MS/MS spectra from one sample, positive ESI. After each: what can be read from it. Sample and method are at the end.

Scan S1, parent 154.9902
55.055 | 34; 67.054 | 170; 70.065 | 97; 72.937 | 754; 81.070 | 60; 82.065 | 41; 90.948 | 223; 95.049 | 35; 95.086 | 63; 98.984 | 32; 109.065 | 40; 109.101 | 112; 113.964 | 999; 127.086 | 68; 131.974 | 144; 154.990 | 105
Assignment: Reads as iron adduct ion (FeC4H7N2O+). (p = 0.91). Retention 155 s.

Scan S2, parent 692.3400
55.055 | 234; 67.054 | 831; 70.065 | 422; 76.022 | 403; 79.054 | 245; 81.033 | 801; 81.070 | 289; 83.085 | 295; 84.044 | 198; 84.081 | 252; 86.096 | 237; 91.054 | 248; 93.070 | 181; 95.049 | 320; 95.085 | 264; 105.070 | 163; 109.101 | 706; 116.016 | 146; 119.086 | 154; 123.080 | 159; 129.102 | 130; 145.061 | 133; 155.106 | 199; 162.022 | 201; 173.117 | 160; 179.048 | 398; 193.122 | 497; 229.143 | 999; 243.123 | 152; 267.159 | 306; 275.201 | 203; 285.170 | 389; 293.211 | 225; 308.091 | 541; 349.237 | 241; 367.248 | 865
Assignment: Fragments with one fitting formula: 173.117 C9H17O3+, 155.106 C9H15O2+, 145.061 C5H9N2O3+, 129.102 C6H13N2O+, 123.080 C8H11O+, 119.086 C9H11+, 109.101 C8H13+, 105.070 C8H9+, 95.085 C7H11+, 95.049 C6H7O+, 93.070 C7H9+, 91.054 C7H7+, 86.096 C5H12N+, 84.081 C5H10N+, 84.044 C4H6NO+, 83.085 C6H11+, 81.070 C6H9+, 81.033 C5H5O+, 79.054 C6H7+, 70.065 C4H8N+, 67.054 C5H7+, 55.055 C4H7+. No confident formula. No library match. Retention 159 s.

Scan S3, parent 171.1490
55.055 | 264 (C4H7+); 69.070 | 67 (C5H9+); 72.044 | 845 (C3H6NO+); 72.081 | 101 (C4H10N+); 79.054 | 28; 83.086 | 274 (C6H11+); 84.044 | 259 (C4H6NO+); 86.096 | 78 (C5H12N+); 89.071 | 784 (C3H9N2O+); 93.070 | 36 (C7H9+); 97.065 | 27; 97.101 | 30; 107.086 | 39 (C8H11+); 111.081 | 30; 125.096 | 33; 126.055 | 27; 130.050 | 176; 143.118 | 27; 171.149 | 999 (precursor)
Assignment: C9H19N2O+; most likely C9H18N2O as [M+H]+. No structure assigned. (p = 0.86). Retention 159 s.
Possible structures for C9H18N2O [M+H]+ (probability): 3-Cyclohexyl-1,1-dimethylurea, CN(C)C(=O)NC1CCCCC1 (0.27); something else (0.73)

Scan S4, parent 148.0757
56.050 | 12; 58.995 | 24; 84.044 | 390 (C4H6NO+); 84.081 | 28; 94.065 | 31 (C6H8N+); 102.055 | 104; 103.054 | 33 (C8H7+); 106.065 | 291 (C7H8N+); 120.081 | 65 (C8H10N+); 130.050 | 59; 130.065 | 123 (C9H8N+); 130.086 | 19; 148.076 | 999 (precursor)
Assignment: [M+H]+ of C9H9NO; best candidate, uncertain: O=C1CCc2ccccc2N1. (p = 0.59). Retention 155 s.
Possible structures for C9H9NO [M+H]+ (probability): O=C1CCc2ccccc2N1 (0.59); something else (0.41)

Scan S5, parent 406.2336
55.054 | 62 (C4H7+); 56.050 | 156 (C3H6N+); 60.045 | 38; 62.060 | 68 (C2H8NO+); 67.054 | 65 (C5H7+); 69.070 | 133 (C5H9+); 70.065 | 566 (C4H8N+); 72.081 | 250 (C4H10N+); 74.060 | 41 (C3H8NO+); 82.065 | 103 (C5H8N+); 84.044 | 215 (C4H6NO+); 84.081 | 321 (C5H10N+); 86.096 | 999 (C5H12N+); 91.054 | 42 (C7H7+); 95.086 | 37; 100.076 | 219 (C5H10NO+); 101.071 | 68 (C4H9N2O+); 104.107 | 39; 105.070 | 38; 109.101 | 37; 110.071 | 156 (C5H8N3+); 112.112 | 311 (C7H14N+); 116.070 | 30; 120.081 | 228 (C8H10N+); 124.112 | 39; 126.128 | 97 (C8H16N+); 127.086 | 69 (C6H11N2O+); 129.102 | 149 (C6H13N2O+); 132.011 | 31; 136.076 | 39; 169.134 | 316 (C9H17N2O+); 197.129 | 68 (C10H17N2O2+); 213.160 | 800 (C11H21N2O2+); 241.155 | 329 (C12H21N2O3+); 267.196 | 81 (C16H27O3+)
Assignment: Best ion formula, uncertain: C21H32N3O5+. Likely class: Carboxylic acids and derivatives. (p = 0.69). Retention 157 s.

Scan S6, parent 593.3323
55.055 | 40 (C4H7+); 121.088 | 34; 136.076 | 132 (C8H10NO+); 164.070 | 138 (C9H10NO2+); 180.102 | 53 (C10H14NO2+); 211.123 | 164 (C14H15N2+); 212.131 | 107 (C14H16N2+•); 225.138 | 133 (C15H17N2+); 269.128 | 54 (C16H17N2O2+); 270.136 | 83; 271.144 | 109 (C16H19N2O2+); 283.144 | 68 (C17H19N2O2+); 285.160 | 429 (C17H21N2O2+); 343.165 | 541 (C19H23N2O4+); 344.172 | 999 (C19H24N2O4+•); 345.172 | 40; 468.248 | 112 (C26H34N3O5+); 469.256 | 72; 593.332 | 414 (precursor)
Assignment: C33H45N4O6+; most likely C33H44N4O6 as [M+H]+. No structure assigned. Likely class: Tetrapyrroles and derivatives. (p = 0.74). Retention 156 s.
Possible structures for C33H44N4O6 [M+H]+ (probability): CCC1=C(C)C(CC2=NC(=Cc3[nH]c(CC4NC(=O)C(C)C4CC)c(C)c3CCC(=O)O)C(CCC(=O)O)=C2C)NC1=O (in silico) (0.17); something else (0.83)

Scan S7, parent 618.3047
55.055 | 228 (C4H7+); 67.054 | 494 (C5H7+); 69.070 | 151 (C5H9+); 70.065 | 501 (C4H8N+); 72.081 | 166 (C4H10N+); 76.021 | 695 (C2H6NS+); 79.054 | 178 (C6H7+); 81.033 | 201 (C5H5O+); 81.070 | 269 (C6H9+); 83.049 | 155 (C5H7O+); 83.085 | 165 (C6H11+); 84.044 | 351 (C4H6NO+); 84.081 | 410 (C5H10N+); 86.096 | 615 (C5H12N+); 91.054 | 159 (C7H7+); 93.070 | 169 (C7H9+); 95.049 | 273 (C6H7O+); 95.085 | 168 (C7H11+); 109.101 | 376 (C8H13+); 110.071 | 294 (C5H8N3+); 116.016 | 214 (C4H6NOS+); 120.081 | 174 (C8H10N+); 129.102 | 240 (C6H13N2O+); 130.050 | 161 (C5H8NO3+); 137.096 | 159 (C9H13O+); 139.112 | 419 (C9H15O+); 151.112 | 162 (C10H15O+); 155.106 | 284 (C9H15O2+); 159.092 | 144 (C10H11N2+); 162.022 | 410 (C5H8NO3S+); 173.117 | 259 (C9H17O3+); 179.048 | 534; 211.133 | 417 (C12H19O3+); 233.059 | 164; 293.211 | 999 (C18H29O3+); 308.091 | 903
Assignment: Best ion formula, uncertain: C28H48N3O10S+. (p = 0.55). Retention 157 s.
Possible structures for C28H47N3O10S [M+H]+ (probability): CCCCCC(O)C(C=CC(=O)CCCCCCCC(=O)O)SCC(NC(=O)CCC(N)C(=O)O)C(=O)NCC(=O)O (in silico) (0.11); something else (0.89)

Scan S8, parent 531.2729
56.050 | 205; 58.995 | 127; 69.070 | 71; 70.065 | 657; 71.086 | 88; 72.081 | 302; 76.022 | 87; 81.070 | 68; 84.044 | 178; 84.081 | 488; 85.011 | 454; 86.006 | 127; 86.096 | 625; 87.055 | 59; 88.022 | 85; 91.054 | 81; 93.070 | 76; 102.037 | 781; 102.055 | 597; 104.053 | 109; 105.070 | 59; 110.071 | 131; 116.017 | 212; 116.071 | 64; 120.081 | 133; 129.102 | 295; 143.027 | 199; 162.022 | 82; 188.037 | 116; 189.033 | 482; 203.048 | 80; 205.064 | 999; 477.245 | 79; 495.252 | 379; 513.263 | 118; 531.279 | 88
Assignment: Neutral losses: H2O to 513.263, 2 H2O to 495.252. Ranked ion formulas (unconfirmed): C25H43N2O8S+ 0.85. Top candidate: [M+H]+ of C25H42N2O8S. If C25H43N2O8S+: fragment formulas: 513.263 C25H41N2O7S+, 495.252 C25H39N2O6S+, 188.037 C7H10NO3S+, 162.022 C5H8NO3S+, 143.027 C5H7N2OS+, 129.102 C6H13N2O+, 120.081 C8H10N+, 116.071 C5H10NO2+, 116.017 C4H6NOS+, 105.070 C8H9+, 104.053 C4H10NS+, 102.055 C4H8NO2+, 102.037 C4H8NS+, 93.070 C7H9+, 91.054 C7H7+, 88.022 C3H6NS+, 87.055 C3H7N2O+, 86.096 C5H12N+, 86.006 C3H4NS+, 85.011 C4H5S+, 84.081 C5H10N+, 84.044 C4H6NO+, 81.070 C6H9+, 76.022 C2H6NS+, 72.081 C4H10N+, 71.086 C5H11+, 70.065 C4H8N+, 69.070 C5H9+, 58.995 C2H3S+, 56.050 C3H6N+. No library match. Retention 159 s.

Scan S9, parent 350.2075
69.070 | 70 (C5H9+); 70.065 | 102 (C4H8N+); 84.081 | 50 (C5H10N+); 86.096 | 999 (C5H12N+); 120.081 | 568 (C8H10N+); 157.133 | 262 (C8H17N2O+); 166.086 | 212 (C9H12NO2+); 185.128 | 301 (C9H17N2O2+); 191.118 | 125 (C11H15N2O+); 219.113 | 49 (C12H15N2O2+); 237.123 | 130 (C12H17N2O3+)
Assignment: Likely Ile-Ala-Phe, CCC(C)C(N)C(=O)NC(C)C(=O)NC(Cc1ccccc1)C(=O)O or a close isomer (C18H27N3O4, [M+H]+). Likely class: Polypeptides. (p = 0.72). Retention 150 s.
Possible structures for C18H27N3O4 [M+H]+ (probability): Ile-Ala-Phe, CCC(C)C(N)C(=O)NC(C)C(=O)NC(Cc1ccccc1)C(=O)O (0.72); Leu-Ala-Phe, CC(C)CC(N)C(=O)NC(C)C(=O)NC(Cc1ccccc1)C(=O)O (0.06); something else (0.22)

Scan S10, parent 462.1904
56.050 | 53 (C3H6N+); 58.995 | 91 (C2H3S+); 67.054 | 92 (C5H7+); 70.065 | 103 (C4H8N+); 74.006 | 231 (C2H4NS+); 76.022 | 406 (C2H6NS+); 76.039 | 86 (C2H6NO2+); 84.044 | 417 (C4H6NO+); 84.081 | 56 (C5H10N+); 85.040 | 226 (C3H5N2O+); 86.096 | 81 (C5H12N+); 92.016 | 89 (C2H6NOS+); 93.070 | 56 (C7H9+); 95.085 | 177 (C7H11+); 109.101 | 157 (C8H13+); 113.035 | 57 (C4H5N2O2+); 116.016 | 192 (C4H6NOS+); 126.022 | 57 (C2H8NO3S+); 130.050 | 315 (C5H8NO3+); 131.045 | 200 (C4H7N2O3+); 137.096 | 65 (C9H13O+); 142.032 | 68 (C6H8NOS+); 144.011 | 100 (C5H6NO2S+); 145.061 | 67 (C5H9N2O3+); 150.058 | 79 (C5H12NO2S+); 155.107 | 52 (C9H15O2+); 162.022 | 436 (C5H8NO3S+); 177.033 | 999; 179.048 | 373; 185.038 | 70; 230.121 | 133 (C11H20NO2S+); 231.043 | 139; 233.059 | 56; 333.148 | 405 (C14H25N2O5S+); 387.158 | 211 (C17H27N2O6S+); 462.191 | 283 (precursor)
Assignment: C19H32N3O8S+; most likely C19H31N3O8S as [M+H]+. No structure assigned. Likely class: Carboxylic acids and derivatives. (p = 0.86). Retention 153 s.
Possible structures for C19H31N3O8S [M+H]+ (probability): CCCCCC1OC(=O)CC1SCC(NC(=O)CCC(N)C(=O)O)C(=O)NCC(=O)O (in silico) (0.08); CCCCC=CC(CC(=O)O)SCC(NC(=O)CCC(N)C(=O)O)C(=O)NCC(=O)O (in silico) (0.03); something else (0.89)

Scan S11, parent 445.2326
70.065 | 110 (C4H8N+); 72.081 | 722 (C4H10N+); 84.081 | 56 (C5H10N+); 86.096 | 140 (C5H12N+); 137.060 | 999 (C8H9O2+); 179.070 | 149 (C10H11O3+); 249.160 | 43 (C14H21N2O2+); 250.144 | 613 (C14H20NO3+); 267.170 | 474 (C14H23N2O3+); 445.233 | 400 (precursor)
Assignment: [M+H]+ of C24H32N2O6; best candidate, uncertain: JBIR-94, COc1cc(CCC(=O)NCCCCNC(=O)CCc2ccc(O)c(OC)c2)ccc1O. Likely class: Phenols. (p = 0.68). Retention 156 s.
Possible structures for C24H32N2O6 [M+H]+ (probability): JBIR-94, COc1cc(CCC(=O)NCCCCNC(=O)CCc2ccc(O)c(OC)c2)ccc1O (0.68); something else (0.32)

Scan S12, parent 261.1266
55.018 | 68 (C3H3O+); 55.055 | 172 (C4H7+); 56.050 | 37 (C3H6N+); 57.070 | 67 (C4H9+); 58.995 | 145 (C2H3S+); 61.011 | 46 (C2H5S+); 70.065 | 41 (C4H8N+); 73.011 | 74 (C3H5S+); 74.006 | 60 (C2H4NS+); 79.054 | 52 (C6H7+); 81.070 | 200 (C6H9+); 83.085 | 102 (C6H11+); 84.044 | 98 (C4H6NO+); 85.011 | 74 (C4H5S+); 85.028 | 68 (C4H5O2+); 86.096 | 57 (C5H12N+); 86.990 | 40 (C3H3OS+); 88.021 | 51 (C3H6NS+); 98.096 | 46 (C6H12N+); 99.026 | 61 (C5H7S+); 100.112 | 351 (C6H14N+); 112.039 | 120 (C5H6NO2+); 112.112 | 105 (C7H14N+); 115.058 | 113 (C6H11S+); 116.016 | 252 (C4H6NOS+); 116.053 | 190 (C5H10NS+); 124.112 | 44 (C8H14N+); 130.050 | 93 (C5H8NO3+); 132.011 | 47 (C4H6NO2S+); 141.073 | 144 (C8H13S+); 144.011 | 45 (C5H6NO2S+); 158.100 | 763 (C8H16NS+); 158.118 | 395 (C8H16NO2+); 162.022 | 110 (C5H8NO3S+); 244.100 | 449 (C11H18NO3S+); 261.127 | 999 (precursor)
Assignment: [M+H]+ of C11H20N2O3S; a weak lead is 2-[(2-pentyl-1,3-thiazolidine-4-carbonyl)amino]acetic acid, CCCCCC1NC(C(=O)NCC(=O)O)CS1 or something close to it. Likely class: Carboxylic acids and derivatives. (p = 0.65). Retention 155 s.
Possible structures for C11H20N2O3S [M+H]+ (probability): 2-[(2-pentyl-1,3-thiazolidine-4-carbonyl)amino]acetic acid, CCCCCC1NC(C(=O)NCC(=O)O)CS1 (0.65); something else (0.35)

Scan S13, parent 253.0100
58.995 | 50 (C2H3S+); 72.081 | 41; 81.070 | 33; 84.081 | 38; 95.086 | 34; 113.060 | 65; 164.016 | 52 (C8H6NOS+); 177.012 | 999 (C8H5N2OS+); 207.989 | 153 (C9H6NOS2+); 225.015 | 126 (C9H9N2OS2+); 235.983 | 102 (C10H6NO2S2+); 253.010 | 596 (precursor)
Assignment: [M+H]+ of C10H8N2O2S2; best candidate, uncertain: Oc1ccc2nc(C3=NC(O)CS3)sc2c1. Likely class: Benzothiazoles. (p = 0.60). Retention 154 s.
Possible structures for C10H8N2O2S2 [M+H]+ (probability): Oc1ccc2nc(C3=NC(O)CS3)sc2c1 (0.60); Oc1cccc2sc(C3=NC(O)CS3)nc12 (in silico) (0.03); something else (0.37)

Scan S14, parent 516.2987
55.055 | 84 (C4H7+); 56.050 | 87 (C3H6N+); 67.054 | 98 (C5H7+); 70.065 | 891 (C4H8N+); 72.081 | 281 (C4H10N+); 79.054 | 86 (C6H7+); 81.070 | 132 (C6H9+); 84.044 | 193 (C4H6NO+); 84.081 | 333 (C5H10N+); 86.096 | 687 (C5H12N+); 91.054 | 108 (C7H7+); 93.070 | 130 (C7H9+); 95.085 | 94 (C7H11+); 105.070 | 157 (C8H9+); 107.085 | 102 (C8H11+); 108.011 | 78 (C2H6NO2S+); 110.071 | 185; 119.085 | 120 (C9H11+); 120.081 | 158 (C8H10N+); 126.022 | 999 (C2H8NO3S+); 129.102 | 220; 133.101 | 89 (C10H13+); 145.101 | 80 (C11H13+); 147.117 | 98 (C11H15+); 157.101 | 90 (C12H13+); 159.117 | 161 (C12H15+); 161.133 | 116 (C12H17+); 173.132 | 67 (C13H17+); 185.132 | 78 (C14H17+); 199.148 | 76 (C15H19+); 208.064 | 66 (C7H14NO4S+); 319.243 | 115 (C24H31+); 337.252 | 253 (C24H33O+); 355.262 | 79 (C24H35O2+); 462.267 | 442 (C26H40NO4S+); 480.278 | 297 (C26H42NO5S+)
Assignment: [M+H]+ of C26H45NO7S; a weak lead is taurohyocholic acid, CC(CCC(=O)NCCS(=O)(=O)O)C1CCC2C3C(O)C(O)C4CC(O)CCC4(C)C3CCC12C or something close to it. Likely class: Steroids and steroid derivatives. (p = 0.67). Retention 158 s.
Possible structures for C26H45NO7S [M+H]+ (probability): CC(CCC(=O)NCCS(=O)(=O)O)C1CCC2C3(O)CCC4CC(O)CCC4(C)C3CC(O)C12C (0.08); taurohyocholic acid, CC(CCC(=O)NCCS(=O)(=O)O)C1CCC2C3C(O)C(O)C4CC(O)CCC4(C)C3CCC12C (0.03); something else (0.89)

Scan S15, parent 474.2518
58.995 | 131 (C2H3S+); 67.054 | 63 (C5H7+); 71.086 | 186 (C5H11+); 76.022 | 72 (C2H6NS+); 79.054 | 87 (C6H7+); 81.070 | 105 (C6H9+); 85.011 | 168 (C4H5S+); 86.006 | 357 (C3H4NS+); 86.990 | 56 (C3H3OS+); 88.021 | 93 (C3H6NS+); 91.054 | 107 (C7H7+); 93.070 | 72 (C7H9+); 99.080 | 87 (C6H11O+); 102.037 | 177 (C4H8NS+); 105.000 | 59 (C3H5O2S+); 105.070 | 100 (C8H9+); 117.070 | 57 (C9H9+); 119.086 | 69 (C9H11+); 129.070 | 58 (C10H9+); 131.016 | 175 (C5H7O2S+); 131.086 | 75 (C10H11+); 132.011 | 999 (C4H6NO2S+); 134.027 | 58 (C4H8NO2S+); 148.043 | 660 (C5H10NO2S+); 157.101 | 83 (C12H13+); 175.112 | 75 (C12H15O+); 176.037 | 106 (C6H10NO3S+); 263.201 | 76 (C17H27O2+); 273.185 | 72 (C18H25O2+); 275.200 | 55 (C18H27O2+); 289.216 | 65 (C19H29O2+); 291.195 | 124 (C18H27O3+); 305.211 | 67 (C19H29O3+); 420.220 | 64 (C23H34NO4S+); 438.230 | 288 (C23H36NO5S+); 456.241 | 222 (C23H38NO6S+)
Assignment: C23H40NO7S+; most likely C23H39NO7S as [M+H]+. No structure assigned. Likely class: Carboxylic acids and derivatives. (p = 0.86). Retention 158 s.

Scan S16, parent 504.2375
55.055 | 141 (C4H7+); 56.050 | 139 (C3H6N+); 58.995 | 80 (C2H3S+); 60.045 | 89 (C2H6NO+); 67.054 | 89 (C5H7+); 69.070 | 391 (C5H9+); 70.065 | 999 (C4H8N+); 72.081 | 333 (C4H10N+); 74.060 | 81 (C3H8NO+); 76.022 | 386 (C2H6NS+); 79.054 | 76 (C6H7+); 81.070 | 81 (C6H9+); 83.060 | 85 (C4H7N2+); 84.044 | 344 (C4H6NO+); 84.081 | 360 (C5H10N+); 86.096 | 828 (C5H12N+); 91.054 | 96 (C7H7+); 98.060 | 38; 102.055 | 39; 104.053 | 87 (C4H10NS+); 105.070 | 41 (C8H9+); 107.085 | 39; 110.071 | 295 (C5H8N3+); 116.017 | 128 (C4H6NOS+); 116.071 | 74 (C5H10NO2+); 120.081 | 273 (C8H10N+); 129.102 | 223 (C6H13N2O+); 130.049 | 142 (C5H8NO3+); 136.076 | 91 (C8H10NO+); 144.011 | 42 (C5H6NO2S+); 159.092 | 86 (C10H11N2+); 162.022 | 187 (C5H8NO3S+); 177.033 | 42; 179.048 | 417; 233.059 | 40; 308.091 | 261 (C10H18N3O6S+)
Assignment: C22H38N3O8S+; most likely C22H37N3O8S as [M+H]+. No structure assigned. Likely class: Carboxylic acids and derivatives. This scan alone may not settle the call. (p = 0.71). Retention 157 s.

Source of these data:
Sample origin: Mus musculus
Instrument: Q Exactive
Preparation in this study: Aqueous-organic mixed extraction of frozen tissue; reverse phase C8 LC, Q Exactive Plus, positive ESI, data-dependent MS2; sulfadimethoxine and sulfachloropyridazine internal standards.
This injection: time: 89 days post infection; method: reverse phase C8, positive ESI, Q Exactive Plus, ddMS2; treatment: uninfected control; material: large intestine tissue; setting: 5 cm from anus; health: healthy
Project: Mice GIMap Large-Intestine Positive
Accession: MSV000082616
